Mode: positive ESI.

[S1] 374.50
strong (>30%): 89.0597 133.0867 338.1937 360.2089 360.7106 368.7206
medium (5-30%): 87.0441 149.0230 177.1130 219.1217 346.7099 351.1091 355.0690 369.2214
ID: Reads as siloxane background ion. A better scan would help confirm this. Estimated probability 0.93. It comes off at 520 s.

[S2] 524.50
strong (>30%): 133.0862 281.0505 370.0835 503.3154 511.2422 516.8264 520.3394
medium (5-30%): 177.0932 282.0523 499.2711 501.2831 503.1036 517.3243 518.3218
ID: Reads as siloxane background ion. A better scan would help confirm this. Estimated probability 0.93. It comes off at 520 s.

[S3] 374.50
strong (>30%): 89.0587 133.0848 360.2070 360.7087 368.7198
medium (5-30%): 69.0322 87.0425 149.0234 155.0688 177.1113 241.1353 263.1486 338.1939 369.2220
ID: Reads as siloxane background ion. A better scan would help confirm this. Estimated probability 0.93. It comes off at 521 s.

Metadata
Sample origin: Homo sapiens
MS platform: TripleTOF 5600+
Sample metadata: clinical group: NASH with hepatocellular carcinoma; material: serum; method: SWATH positive mode
Data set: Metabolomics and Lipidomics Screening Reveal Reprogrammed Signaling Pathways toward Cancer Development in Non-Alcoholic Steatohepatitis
Keywords: NASH, HCC, Cancer, Metabolomics
